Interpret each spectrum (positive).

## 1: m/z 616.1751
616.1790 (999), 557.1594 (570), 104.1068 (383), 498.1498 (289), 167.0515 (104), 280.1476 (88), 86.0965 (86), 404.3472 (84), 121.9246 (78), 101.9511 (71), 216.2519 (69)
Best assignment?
Low-mass fragments fit 104.1068 C5H14NO+, 86.0965 C5H12N+. Often a marker: 104.1068 (choline), 86.0965 (leucine or isoleucine immonium); isomers are possible. Observed at 383 s.

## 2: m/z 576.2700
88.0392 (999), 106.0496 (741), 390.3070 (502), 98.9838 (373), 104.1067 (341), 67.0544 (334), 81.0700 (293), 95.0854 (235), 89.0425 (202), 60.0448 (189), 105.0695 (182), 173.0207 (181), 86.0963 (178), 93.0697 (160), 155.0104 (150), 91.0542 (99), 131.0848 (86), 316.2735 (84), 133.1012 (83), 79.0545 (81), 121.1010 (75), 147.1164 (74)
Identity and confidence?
Low-mass fragments fit 147.1164 C11H15+, 133.1012 C10H13+, 131.0848 C10H11+, 121.1010 C9H13+, 106.0496 C3H8NO3+, 105.0695 C8H9+, 104.1067 C5H14NO+, 95.0854 C7H11+, 93.0697 C7H9+, 91.0542 C7H7+, 88.0392 C3H6NO2+, 86.0963 C5H12N+, 81.0700 C6H9+, 79.0545 C6H7+, 67.0544 C5H7+, 60.0448 C2H6NO+. Often a marker: 104.1067 (choline), 86.0963 (leucine or isoleucine immonium); isomers are possible. Observed at 384 s.

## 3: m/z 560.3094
104.1068 (999, C5H14NO+), 86.0963 (144, C5H12N+), 501.2386 (106), 560.3076 (45, precursor)
Which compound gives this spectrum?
Probably LPC 18:1, C26H52NO7P, as [M+K]+. Observed at 383 s.

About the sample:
Sample origin: Mus musculus
Acquired on: Q Exactive
Preparation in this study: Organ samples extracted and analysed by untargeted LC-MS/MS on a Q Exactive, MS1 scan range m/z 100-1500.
Sex: female
Data set: ABX 3D Mouse Plates 22-28
Tags: 3DMouse
